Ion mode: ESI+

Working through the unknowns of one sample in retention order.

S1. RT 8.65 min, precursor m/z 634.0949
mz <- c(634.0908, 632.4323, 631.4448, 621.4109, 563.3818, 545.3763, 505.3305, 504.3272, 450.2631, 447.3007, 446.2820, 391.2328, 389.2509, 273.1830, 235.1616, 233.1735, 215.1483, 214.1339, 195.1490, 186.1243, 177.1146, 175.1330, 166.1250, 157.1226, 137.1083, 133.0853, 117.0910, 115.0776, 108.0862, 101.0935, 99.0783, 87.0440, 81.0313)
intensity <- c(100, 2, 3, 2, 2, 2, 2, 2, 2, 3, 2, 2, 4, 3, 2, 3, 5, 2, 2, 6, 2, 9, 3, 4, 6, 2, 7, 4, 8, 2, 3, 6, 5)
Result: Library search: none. No formula scored well. Fragments with one fitting formula: 157.1226 C9H17O2+, 117.0910 C6H13O2+, 87.0440 C4H7O2+.

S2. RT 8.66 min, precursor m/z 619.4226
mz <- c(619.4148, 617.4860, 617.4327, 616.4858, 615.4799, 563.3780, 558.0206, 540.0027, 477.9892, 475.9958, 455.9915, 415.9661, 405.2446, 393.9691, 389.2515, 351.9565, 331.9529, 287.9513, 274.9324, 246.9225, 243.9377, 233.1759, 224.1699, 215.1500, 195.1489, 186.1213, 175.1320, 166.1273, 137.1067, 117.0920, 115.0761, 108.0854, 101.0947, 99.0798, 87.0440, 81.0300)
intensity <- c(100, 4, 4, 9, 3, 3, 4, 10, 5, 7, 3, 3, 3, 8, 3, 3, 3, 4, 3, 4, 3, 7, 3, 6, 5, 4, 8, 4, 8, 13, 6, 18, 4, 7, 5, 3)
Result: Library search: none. No formula scored well. Fragments with one fitting formula: 137.1067 C8H13N2+, 87.0440 C4H7O2+.

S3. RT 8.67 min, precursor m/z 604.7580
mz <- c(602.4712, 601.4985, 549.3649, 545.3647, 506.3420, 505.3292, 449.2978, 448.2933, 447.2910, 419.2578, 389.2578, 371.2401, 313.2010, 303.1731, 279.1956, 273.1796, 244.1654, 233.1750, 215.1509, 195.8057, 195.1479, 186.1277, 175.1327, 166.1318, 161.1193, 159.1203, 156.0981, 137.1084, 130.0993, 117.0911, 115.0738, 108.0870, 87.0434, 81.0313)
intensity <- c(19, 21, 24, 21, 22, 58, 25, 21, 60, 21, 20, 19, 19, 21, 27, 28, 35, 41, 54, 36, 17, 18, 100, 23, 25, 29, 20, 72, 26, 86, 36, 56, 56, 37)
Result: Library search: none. No formula scored well. Fragments with one fitting formula: 117.0911 C6H13O2+, 87.0434 C4H7O2+.

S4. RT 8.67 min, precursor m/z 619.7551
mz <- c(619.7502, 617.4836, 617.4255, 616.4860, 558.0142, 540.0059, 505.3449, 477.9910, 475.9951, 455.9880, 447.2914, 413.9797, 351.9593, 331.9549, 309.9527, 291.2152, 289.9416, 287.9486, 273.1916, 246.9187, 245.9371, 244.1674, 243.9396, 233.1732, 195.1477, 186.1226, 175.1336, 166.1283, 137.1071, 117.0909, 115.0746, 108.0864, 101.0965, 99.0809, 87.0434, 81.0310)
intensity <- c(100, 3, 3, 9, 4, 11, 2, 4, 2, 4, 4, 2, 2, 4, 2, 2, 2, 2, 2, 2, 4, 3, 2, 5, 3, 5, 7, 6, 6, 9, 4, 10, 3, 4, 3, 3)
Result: Reads as inorganic or metal-containing ion. A better scan would help confirm this. (p = 0.78)

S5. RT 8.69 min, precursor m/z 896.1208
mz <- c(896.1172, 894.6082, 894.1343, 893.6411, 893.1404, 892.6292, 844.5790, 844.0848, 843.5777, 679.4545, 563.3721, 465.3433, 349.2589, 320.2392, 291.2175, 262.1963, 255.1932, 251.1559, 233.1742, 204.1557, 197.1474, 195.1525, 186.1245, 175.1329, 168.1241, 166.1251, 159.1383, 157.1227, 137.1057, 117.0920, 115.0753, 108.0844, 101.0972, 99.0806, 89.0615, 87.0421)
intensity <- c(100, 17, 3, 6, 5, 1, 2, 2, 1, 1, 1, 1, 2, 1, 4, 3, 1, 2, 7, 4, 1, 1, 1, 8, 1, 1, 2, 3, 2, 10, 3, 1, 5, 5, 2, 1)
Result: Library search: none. No formula scored well. Fragments with one fitting formula: 168.1241 C7H14N5+, 159.1383 C9H19O2+, 157.1227 C9H17O2+, 115.0753 C6H11O2+, 99.0806 C6H11O+.

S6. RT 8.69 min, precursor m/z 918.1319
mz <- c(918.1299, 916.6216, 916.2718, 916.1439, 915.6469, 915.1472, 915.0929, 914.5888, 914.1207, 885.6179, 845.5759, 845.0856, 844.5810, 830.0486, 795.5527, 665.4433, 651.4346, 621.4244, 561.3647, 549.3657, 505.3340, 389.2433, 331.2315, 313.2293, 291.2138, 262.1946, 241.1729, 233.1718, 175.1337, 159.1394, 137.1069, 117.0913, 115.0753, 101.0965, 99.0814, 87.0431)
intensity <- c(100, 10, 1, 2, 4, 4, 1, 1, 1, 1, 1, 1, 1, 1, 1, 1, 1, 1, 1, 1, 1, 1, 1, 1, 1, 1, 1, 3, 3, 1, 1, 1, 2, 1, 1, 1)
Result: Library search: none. No formula scored well. Fragments with one fitting formula: 137.1069 C8H13N2+, 117.0913 C6H13O2+, 115.0753 C6H11O2+, 101.0965 C6H13O+.

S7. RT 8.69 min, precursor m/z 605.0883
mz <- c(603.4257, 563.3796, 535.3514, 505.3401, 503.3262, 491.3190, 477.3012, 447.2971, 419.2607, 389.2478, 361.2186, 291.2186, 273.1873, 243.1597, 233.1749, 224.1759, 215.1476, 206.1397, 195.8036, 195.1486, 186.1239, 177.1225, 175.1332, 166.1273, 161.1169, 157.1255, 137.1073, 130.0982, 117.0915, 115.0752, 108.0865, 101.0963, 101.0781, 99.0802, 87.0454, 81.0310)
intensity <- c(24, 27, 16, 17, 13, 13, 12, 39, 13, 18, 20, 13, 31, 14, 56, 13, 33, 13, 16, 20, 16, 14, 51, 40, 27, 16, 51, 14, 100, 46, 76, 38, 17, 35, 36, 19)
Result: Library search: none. No formula scored well. Fragments with one fitting formula: 161.1169 C8H17O3+, 137.1073 C8H13N2+, 117.0915 C6H13O2+, 115.0752 C6H11O2+, 101.0963 C6H13O+, 99.0802 C6H11O+.

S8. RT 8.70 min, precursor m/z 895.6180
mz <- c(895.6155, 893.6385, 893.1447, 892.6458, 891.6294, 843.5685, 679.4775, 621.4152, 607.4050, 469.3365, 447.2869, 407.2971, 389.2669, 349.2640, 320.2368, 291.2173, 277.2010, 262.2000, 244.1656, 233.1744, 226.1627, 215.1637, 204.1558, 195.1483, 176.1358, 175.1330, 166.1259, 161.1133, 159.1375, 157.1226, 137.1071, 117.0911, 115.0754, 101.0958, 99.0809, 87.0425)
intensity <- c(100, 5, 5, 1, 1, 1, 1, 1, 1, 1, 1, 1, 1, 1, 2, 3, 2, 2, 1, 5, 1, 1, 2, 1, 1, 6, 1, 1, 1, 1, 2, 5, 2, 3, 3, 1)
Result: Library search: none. No formula scored well. Fragments with one fitting formula: 159.1375 C9H19O2+, 157.1226 C9H17O2+, 137.1071 C8H13N2+, 117.0911 C6H13O2+, 115.0754 C6H11O2+, 101.0958 C6H13O+, 99.0809 C6H11O+.

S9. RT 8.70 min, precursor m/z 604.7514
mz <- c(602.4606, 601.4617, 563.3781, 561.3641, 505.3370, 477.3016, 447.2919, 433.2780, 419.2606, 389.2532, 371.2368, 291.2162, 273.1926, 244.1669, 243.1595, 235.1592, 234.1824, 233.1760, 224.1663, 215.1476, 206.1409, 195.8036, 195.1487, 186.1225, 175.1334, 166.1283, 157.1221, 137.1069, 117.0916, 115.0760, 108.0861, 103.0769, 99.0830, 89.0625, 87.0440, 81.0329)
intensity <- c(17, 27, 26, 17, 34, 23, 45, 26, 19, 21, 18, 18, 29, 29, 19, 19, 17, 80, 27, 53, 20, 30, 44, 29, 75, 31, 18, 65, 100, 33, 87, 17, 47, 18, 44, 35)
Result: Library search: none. No formula scored well. Fragments with one fitting formula: 157.1221 C9H17O2+, 137.1069 C8H13N2+, 87.0440 C4H7O2+.

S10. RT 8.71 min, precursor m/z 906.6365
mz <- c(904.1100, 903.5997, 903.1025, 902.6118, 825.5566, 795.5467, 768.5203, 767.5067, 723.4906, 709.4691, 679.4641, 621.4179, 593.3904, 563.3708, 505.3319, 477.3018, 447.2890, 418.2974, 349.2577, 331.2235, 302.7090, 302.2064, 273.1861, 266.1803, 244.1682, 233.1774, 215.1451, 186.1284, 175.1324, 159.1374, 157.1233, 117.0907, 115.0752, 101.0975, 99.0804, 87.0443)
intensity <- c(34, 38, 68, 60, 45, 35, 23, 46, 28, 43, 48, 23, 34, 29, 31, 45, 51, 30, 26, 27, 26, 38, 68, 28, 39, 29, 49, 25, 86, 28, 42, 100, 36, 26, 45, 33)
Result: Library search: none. No formula scored well. Fragments with one fitting formula: 117.0907 C6H13O2+, 115.0752 C6H11O2+, 99.0804 C6H11O+, 87.0443 C4H7O2+.

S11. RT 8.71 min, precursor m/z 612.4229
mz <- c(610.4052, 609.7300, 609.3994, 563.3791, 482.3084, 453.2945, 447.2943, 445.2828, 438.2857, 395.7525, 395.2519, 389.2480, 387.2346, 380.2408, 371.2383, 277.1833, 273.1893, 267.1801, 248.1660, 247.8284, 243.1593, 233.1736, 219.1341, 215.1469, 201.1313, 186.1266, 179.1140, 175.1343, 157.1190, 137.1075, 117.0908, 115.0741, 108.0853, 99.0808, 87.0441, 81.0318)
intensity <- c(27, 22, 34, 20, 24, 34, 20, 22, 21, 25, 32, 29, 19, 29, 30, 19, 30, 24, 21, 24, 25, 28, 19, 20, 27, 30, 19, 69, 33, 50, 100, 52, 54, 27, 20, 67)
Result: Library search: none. No formula scored well. Fragments with one fitting formula: 137.1075 C8H13N2+, 117.0908 C6H13O2+, 99.0808 C6H11O+, 87.0441 C4H7O2+.

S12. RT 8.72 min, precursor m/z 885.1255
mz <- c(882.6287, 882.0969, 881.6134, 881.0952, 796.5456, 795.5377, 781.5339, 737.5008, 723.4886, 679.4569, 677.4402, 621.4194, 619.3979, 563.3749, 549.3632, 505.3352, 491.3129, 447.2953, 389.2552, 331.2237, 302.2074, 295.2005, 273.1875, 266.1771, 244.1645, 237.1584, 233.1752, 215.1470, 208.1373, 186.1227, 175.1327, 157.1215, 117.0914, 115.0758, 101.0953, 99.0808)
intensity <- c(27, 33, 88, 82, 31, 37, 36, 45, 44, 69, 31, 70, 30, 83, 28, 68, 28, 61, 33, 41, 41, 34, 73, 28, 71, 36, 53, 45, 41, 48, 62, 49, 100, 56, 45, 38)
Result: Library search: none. No formula scored well. Fragments with one fitting formula: 117.0914 C6H13O2+, 115.0758 C6H11O2+, 99.0808 C6H11O+.

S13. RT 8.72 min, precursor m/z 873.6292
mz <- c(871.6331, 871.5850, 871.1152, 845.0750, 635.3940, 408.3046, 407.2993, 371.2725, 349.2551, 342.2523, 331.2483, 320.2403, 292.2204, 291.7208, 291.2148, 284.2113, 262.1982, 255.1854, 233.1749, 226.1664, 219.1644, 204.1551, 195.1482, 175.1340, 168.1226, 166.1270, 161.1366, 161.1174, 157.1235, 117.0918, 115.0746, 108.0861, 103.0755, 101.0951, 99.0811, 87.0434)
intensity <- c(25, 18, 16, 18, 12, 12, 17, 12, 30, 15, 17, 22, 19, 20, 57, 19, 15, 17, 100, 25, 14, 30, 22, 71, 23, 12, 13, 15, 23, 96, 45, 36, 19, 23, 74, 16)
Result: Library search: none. No formula scored well. Fragments with one fitting formula: 161.1174 C8H17O3+, 103.0755 C5H11O2+, 87.0434 C4H7O2+.

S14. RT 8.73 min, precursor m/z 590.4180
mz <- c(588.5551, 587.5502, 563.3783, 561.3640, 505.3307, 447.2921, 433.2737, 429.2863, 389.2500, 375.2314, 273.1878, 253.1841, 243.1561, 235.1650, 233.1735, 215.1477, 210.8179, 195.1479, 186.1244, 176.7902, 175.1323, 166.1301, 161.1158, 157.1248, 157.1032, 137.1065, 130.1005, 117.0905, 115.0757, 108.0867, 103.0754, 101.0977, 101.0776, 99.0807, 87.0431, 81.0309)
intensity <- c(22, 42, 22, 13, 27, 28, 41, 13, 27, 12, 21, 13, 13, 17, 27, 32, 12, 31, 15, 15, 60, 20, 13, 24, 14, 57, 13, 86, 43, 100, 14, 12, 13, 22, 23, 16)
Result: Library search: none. No formula scored well. Fragments with one fitting formula: 137.1065 C8H13N2+, 115.0757 C6H11O2+, 103.0754 C5H11O2+, 99.0807 C6H11O+.

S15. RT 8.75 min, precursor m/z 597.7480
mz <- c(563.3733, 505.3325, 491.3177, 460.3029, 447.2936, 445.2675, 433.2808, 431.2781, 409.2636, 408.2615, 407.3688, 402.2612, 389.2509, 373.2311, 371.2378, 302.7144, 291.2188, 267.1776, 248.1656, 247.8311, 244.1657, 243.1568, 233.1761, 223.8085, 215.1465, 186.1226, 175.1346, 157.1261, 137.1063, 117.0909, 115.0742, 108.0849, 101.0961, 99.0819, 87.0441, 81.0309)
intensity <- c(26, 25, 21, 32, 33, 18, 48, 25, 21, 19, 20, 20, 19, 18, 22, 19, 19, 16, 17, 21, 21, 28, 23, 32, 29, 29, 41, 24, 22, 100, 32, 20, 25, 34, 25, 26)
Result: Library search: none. No formula scored well. Fragments with one fitting formula: 117.0909 C6H13O2+, 101.0961 C6H13O+, 87.0441 C4H7O2+.

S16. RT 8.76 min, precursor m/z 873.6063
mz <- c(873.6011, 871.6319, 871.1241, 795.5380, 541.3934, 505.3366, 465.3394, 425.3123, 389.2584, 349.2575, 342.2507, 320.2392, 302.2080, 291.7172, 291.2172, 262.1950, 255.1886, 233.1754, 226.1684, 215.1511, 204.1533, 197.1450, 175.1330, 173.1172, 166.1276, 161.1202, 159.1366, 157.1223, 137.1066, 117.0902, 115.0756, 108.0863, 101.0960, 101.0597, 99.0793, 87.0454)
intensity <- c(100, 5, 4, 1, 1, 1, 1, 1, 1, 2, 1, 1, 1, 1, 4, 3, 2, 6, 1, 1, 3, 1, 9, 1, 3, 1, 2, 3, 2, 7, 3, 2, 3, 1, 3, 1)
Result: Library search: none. No formula scored well. Fragments with one fitting formula: 173.1172 C9H17O3+, 157.1223 C9H17O2+, 137.1066 C8H13N2+, 115.0756 C6H11O2+, 101.0960 C6H13O+, 101.0597 C5H9O2+.
